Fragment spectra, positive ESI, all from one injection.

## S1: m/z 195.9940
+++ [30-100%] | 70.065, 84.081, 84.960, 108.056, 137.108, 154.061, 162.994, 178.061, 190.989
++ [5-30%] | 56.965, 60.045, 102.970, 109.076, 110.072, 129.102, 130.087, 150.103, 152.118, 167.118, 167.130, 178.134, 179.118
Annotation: No formula scored well. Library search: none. Elutes at 0.2 min.

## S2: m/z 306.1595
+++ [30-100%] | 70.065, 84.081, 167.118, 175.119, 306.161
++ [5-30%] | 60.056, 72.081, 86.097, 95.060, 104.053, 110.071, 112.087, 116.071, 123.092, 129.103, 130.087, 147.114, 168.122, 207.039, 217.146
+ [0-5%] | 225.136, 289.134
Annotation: Fragments with one fitting formula: 167.118 C9H15N2O+, 130.087 C6H12NO2+, 129.103 C6H13N2O+, 123.092 C7H11N2+, 116.071 C5H10NO2+, 110.071 C5H8N3+, 95.060 C5H7N2+, 86.097 C5H12N+, 84.081 C5H10N+, 72.081 C4H10N+, 70.065 C4H8N+. Commonly read as 110.071 (histidine immonium), 84.081 (lysine or pipecolate immonium), 70.065 (proline immonium), though other structures fit. No formula scored well. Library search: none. Elutes at 0.3 min.

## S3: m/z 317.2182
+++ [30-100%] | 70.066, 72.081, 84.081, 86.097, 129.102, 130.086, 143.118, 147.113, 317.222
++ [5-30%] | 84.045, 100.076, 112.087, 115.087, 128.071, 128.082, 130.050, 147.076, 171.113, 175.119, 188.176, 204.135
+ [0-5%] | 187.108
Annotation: [M+H]+ of C14H28N4O4; a weak lead is isoleucylglycyllysine, CCC(C)C(N)C(=O)NCC(=O)NC(CCCCN)C(=O)O or something close to it. Class: Polypeptides. Confidence 0.51. Elutes at 0.3 min.
Structure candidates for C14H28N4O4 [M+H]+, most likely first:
leucylglycyllysine, CC(C)CC(N)C(=O)NCC(=O)NC(CCCCN)C(=O)O: 9%
isoleucylglycyllysine, CCC(C)C(N)C(=O)NCC(=O)NC(CCCCN)C(=O)O: 7%
glycylisoleucyllysine, CCC(C)C(NC(=O)CN)C(=O)NC(CCCCN)C(=O)O: 4%
something else: 80%
Peak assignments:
70.066: C4H8N+
72.081: C4H10N+
84.045: C4H6NO+
84.081: C5H10N+
86.097: C5H12N+
100.076: C5H10NO+
112.087: C5H10N3+
115.087: C5H11N2O+
128.071: C6H10NO2+
128.082: C5H10N3O+
129.102: C6H13N2O+
130.050: C5H8NO3+
130.086: C6H12NO2+
143.118: C7H15N2O+
147.076: C5H11N2O3+
147.113: C6H15N2O2+
171.113: C8H15N2O2+
175.119: C6H15N4O2+
187.108: C8H15N2O3+
188.176: C9H22N3O+
204.135: C8H18N3O3+
317.222: C14H29N4O4+ precursor

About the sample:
Sample origin: Rattus norvegicus
Acquired on: Q Exactive
Preparation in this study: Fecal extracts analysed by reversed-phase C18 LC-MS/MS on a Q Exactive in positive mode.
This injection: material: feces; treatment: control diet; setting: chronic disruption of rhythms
Project: ONR Primary - Rat - fecal
MassIVE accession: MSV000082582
